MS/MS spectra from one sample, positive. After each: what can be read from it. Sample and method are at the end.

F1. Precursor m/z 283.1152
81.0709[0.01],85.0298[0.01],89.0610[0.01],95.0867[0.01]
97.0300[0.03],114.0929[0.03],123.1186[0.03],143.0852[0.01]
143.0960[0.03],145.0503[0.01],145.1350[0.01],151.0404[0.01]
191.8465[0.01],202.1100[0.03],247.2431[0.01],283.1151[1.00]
Best ion formula, uncertain: C12H20NaO6+. Another ion of the same compound would help confirm this. RT = 2.6 min

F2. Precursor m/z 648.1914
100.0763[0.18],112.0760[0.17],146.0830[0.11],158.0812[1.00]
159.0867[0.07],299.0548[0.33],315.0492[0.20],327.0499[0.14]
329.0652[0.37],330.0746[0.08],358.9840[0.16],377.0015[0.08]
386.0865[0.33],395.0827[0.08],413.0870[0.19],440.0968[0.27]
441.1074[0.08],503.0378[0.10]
By mass alone: 112.0760 C6H10NO+, 100.0763 C5H10NO+. RT = 2.7 min

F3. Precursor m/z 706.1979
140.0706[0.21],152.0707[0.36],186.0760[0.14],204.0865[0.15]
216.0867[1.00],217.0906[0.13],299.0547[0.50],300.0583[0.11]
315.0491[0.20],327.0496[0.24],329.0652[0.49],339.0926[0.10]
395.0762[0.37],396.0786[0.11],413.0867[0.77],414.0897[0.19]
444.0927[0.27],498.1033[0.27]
Best ion formula, uncertain: C32H36NO17+. (p = 0.56). RT = 2.7 min.
Assigned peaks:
- 498.1033: C24H20NO11+
- 444.0927: C21H18NO10+
- 413.0867: C21H17O9+
- 395.0762: C21H15O8+
- 339.0926: C12H19O11+
- 329.0652: C17H13O7+
- 327.0496: C17H11O7+
- 299.0547: C16H11O6+
- 216.0867: C9H14NO5+
- 204.0865: C8H14NO5+
- 186.0760: C8H12NO4+
- 152.0707: C8H10NO2+
- 140.0706: C7H10NO2+

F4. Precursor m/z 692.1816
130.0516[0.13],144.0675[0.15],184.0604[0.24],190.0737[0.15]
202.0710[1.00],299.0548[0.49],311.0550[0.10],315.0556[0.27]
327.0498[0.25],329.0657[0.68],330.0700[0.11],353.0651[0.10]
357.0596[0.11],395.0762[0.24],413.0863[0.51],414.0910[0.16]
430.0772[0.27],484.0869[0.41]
Best ion formula, uncertain: C31H34NO17+. (p = 0.81). RT = 2.7 min.
Assigned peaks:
- 484.0869: C23H18NO11+
- 430.0772: C20H16NO10+
- 413.0863: C21H17O9+
- 395.0762: C21H15O8+
- 357.0596: C18H13O8+
- 353.0651: C19H13O7+
- 329.0657: C17H13O7+
- 327.0498: C17H11O7+
- 315.0556: C9H15O12+
- 311.0550: C17H11O6+
- 299.0548: C16H11O6+
- 202.0710: C8H12NO5+
- 184.0604: C8H10NO4+

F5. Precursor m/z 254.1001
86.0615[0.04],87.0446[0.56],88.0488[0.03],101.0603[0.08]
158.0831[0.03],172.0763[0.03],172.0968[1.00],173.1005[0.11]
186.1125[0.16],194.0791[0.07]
Tentatively 2-[acetyl(2-acetyloxyethyl)amino]ethyl acetate, CC(=O)OCCN(CCOC(C)=O)C(C)=O (C10H17NO5, [M+Na]+). Likely class: Carboxylic acids and derivatives. (p = 0.65). RT = 2.7 min.
Chance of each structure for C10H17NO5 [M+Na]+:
- 2-[acetyl(2-acetyloxyethyl)amino]ethyl acetate, CC(=O)OCCN(CCOC(C)=O)C(C)=O 0.65
- none of these 0.35
Assigned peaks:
- 194.0791: C8H13NNaO3+ (C2H4O2 lost)
- 186.1125: C9H16NO3+ (CHNaO2 lost)
- 172.0968: C8H14NO3+ (C2H3NaO2 lost)
- 101.0603: C5H9O2+
- 87.0446: C4H7O2+

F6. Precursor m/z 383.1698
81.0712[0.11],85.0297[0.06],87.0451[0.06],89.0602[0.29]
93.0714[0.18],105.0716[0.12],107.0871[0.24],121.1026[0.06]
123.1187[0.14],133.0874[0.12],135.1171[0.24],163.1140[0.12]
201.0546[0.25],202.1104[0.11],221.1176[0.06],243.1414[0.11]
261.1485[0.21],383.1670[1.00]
Best ion formula, uncertain: C17H28NaO8+. This scan alone may not settle the call. RT = 2.7 min

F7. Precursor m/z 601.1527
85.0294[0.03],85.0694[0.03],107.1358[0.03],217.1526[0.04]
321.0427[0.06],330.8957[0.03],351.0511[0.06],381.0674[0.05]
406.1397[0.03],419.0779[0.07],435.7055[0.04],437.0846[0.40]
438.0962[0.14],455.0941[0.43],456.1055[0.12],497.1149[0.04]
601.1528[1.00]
C27H30NaO14+; most likely C27H30O14 as [M+Na]+. No structure assigned. Likely class: Flavonoids. (p = 0.97). RT = 2.7 min.
Chance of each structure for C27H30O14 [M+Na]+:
- CC1OC(OC2C(c3c(O)cc4oc(-c5ccc(O)c(O)c5)cc(=O)c4c3O)OC(C)C(O)C2O)C(O)C(O)C1O 0.16
- none of these 0.84
Assigned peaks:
- 601.1528: C27H30NaO14+ precursor
- 455.0941: C21H20NaO10+
- 437.0846: C21H18NaO9+
- 381.0674: C13H17O13+
- 351.0511: C19H11O7+
- 321.0427: C9H14NaO11+
- 85.0294: C4H5O2+

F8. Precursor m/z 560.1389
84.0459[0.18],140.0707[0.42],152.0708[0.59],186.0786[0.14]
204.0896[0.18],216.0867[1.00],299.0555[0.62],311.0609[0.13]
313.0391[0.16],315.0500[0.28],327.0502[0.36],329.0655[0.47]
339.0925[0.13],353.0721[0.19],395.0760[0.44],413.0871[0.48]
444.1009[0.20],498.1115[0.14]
Best ion formula, uncertain: C26H26NO13+. (p = 0.56). RT = 2.7 min.
Assigned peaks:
- 413.0871: C21H17O9+
- 395.0760: C21H15O8+
- 353.0721: C12H17O12+
- 339.0925: C12H19O11+
- 329.0655: C17H13O7+
- 327.0502: C17H11O7+
- 315.0500: C16H11O7+
- 311.0609: C10H15O11+
- 299.0555: C16H11O6+
- 216.0867: C9H14NO5+
- 152.0708: C8H10NO2+
- 140.0707: C7H10NO2+

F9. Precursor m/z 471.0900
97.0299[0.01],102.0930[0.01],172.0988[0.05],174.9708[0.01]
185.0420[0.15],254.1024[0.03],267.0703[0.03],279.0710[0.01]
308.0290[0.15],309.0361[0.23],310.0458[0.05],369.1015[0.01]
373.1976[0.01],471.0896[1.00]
Composition C21H20NaO11+; not identified further. RT = 2.8 min

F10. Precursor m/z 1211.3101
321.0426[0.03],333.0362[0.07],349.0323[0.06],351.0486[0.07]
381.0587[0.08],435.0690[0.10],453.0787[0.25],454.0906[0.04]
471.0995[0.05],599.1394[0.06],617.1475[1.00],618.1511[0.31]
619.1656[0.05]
Composition C54H60NaO30+; not identified further. Some main peaks are unassigned, so the spectrum may be mixed. RT = 2.8 min

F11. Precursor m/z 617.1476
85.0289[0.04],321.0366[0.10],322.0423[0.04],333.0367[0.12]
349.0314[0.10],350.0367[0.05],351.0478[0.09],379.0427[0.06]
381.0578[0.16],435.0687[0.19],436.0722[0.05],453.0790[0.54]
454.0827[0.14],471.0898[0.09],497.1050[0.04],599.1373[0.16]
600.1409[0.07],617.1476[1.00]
[M+Na]+ of C27H30O15; probably 2''-O-rhamnosylisoorietin, CC1OC(OC2C(c3c(O)cc4oc(-c5ccc(O)c(O)c5)cc(=O)c4c3O)OC(CO)C(O)C2O)C(O)C(O)C1O or a near isomer. (p = 0.85). RT = 2.8 min.
Chance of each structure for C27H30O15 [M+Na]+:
- 2''-O-rhamnosylisoorietin, CC1OC(OC2C(c3c(O)cc4oc(-c5ccc(O)c(O)c5)cc(=O)c4c3O)OC(CO)C(O)C2O)C(O)C(O)C1O 0.33
- Orientin 2''-O-rhamnoside, CC1OC(OC2C(c3c(O)cc(O)c4c(=O)cc(-c5ccc(O)c(O)c5)oc34)OC(CO)C(O)C2O)C(O)C(O)C1O 0.04
- none of these 0.63
Assigned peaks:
- 617.1476: C27H30NaO15+ precursor
- 599.1373: C27H28NaO14+ (H2O lost)
- 497.1050: C23H22NaO11+
- 471.0898: C21H20NaO11+
- 453.0790: C21H18NaO10+
- 435.0687: C21H16NaO9+
- 381.0578: C18H14NaO8+
- 379.0427: C18H12NaO8+
- 351.0478: C17H12NaO7+
- 349.0314: C17H10NaO7+
- 333.0367: C17H10NaO6+
- 321.0366: C16H10NaO6+
- 85.0289: C4H5O2+

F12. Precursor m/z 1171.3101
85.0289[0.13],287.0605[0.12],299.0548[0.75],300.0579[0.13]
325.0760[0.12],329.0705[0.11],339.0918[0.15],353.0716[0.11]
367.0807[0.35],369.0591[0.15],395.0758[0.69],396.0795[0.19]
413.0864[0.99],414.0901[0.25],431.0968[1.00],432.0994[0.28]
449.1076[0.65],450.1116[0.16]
Best ion formula, uncertain: C54H59O29+. Another ion of the same compound would help confirm this. (p = 0.86). RT = 2.8 min.
Assigned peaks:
- 449.1076: C21H21O11+
- 431.0968: C21H19O10+
- 413.0864: C21H17O9+
- 395.0758: C21H15O8+
- 367.0807: C20H15O7+
- 353.0716: C12H17O12+
- 339.0918: C12H19O11+
- 325.0760: C11H17O11+
- 299.0548: C16H11O6+
- 287.0605: C8H15O11+
- 85.0289: C4H5O2+

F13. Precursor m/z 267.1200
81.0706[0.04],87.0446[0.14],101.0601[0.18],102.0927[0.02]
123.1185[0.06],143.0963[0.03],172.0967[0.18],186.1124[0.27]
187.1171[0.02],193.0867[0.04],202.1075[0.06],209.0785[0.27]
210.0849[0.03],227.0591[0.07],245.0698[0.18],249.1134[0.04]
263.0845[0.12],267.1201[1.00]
Best ion formula, uncertain: C12H20NaO5+. This scan alone may not settle the call. RT = 2.8 min

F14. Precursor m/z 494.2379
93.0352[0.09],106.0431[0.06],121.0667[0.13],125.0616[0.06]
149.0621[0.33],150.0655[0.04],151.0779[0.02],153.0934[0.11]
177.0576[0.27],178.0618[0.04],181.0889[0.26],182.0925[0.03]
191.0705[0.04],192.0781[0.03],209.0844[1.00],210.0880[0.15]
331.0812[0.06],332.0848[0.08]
Tentatively COc1cc(C(NCCO)C(CO)Oc2c(OC)cc(C=CCO)cc2OC)cc(OC)c1OC or a related isomer (C25H35NO9, [M+H]+). Another ion of the same compound would help confirm this. (p = 0.51). RT = 2.9 min.
Assigned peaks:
- 209.0844: C14H11NO+•
- 181.0889: C13H11N+•
- 177.0576: C13H7N+•

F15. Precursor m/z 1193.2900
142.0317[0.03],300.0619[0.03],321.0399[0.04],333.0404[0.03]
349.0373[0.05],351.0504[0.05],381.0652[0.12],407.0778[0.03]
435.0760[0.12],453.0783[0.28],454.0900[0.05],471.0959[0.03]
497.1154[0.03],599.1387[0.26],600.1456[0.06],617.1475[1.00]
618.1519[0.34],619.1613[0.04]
Best ion formula, uncertain: C54H58NaO29+. Another ion of the same compound would help confirm this. Some main peaks are unassigned, so the spectrum may be mixed. RT = 2.9 min

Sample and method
Species: Zea mays
Instrument: Q-Exactive
Method: Q-Exactive LC-MS/MS
Health: infected
Study: 3D-Maize I
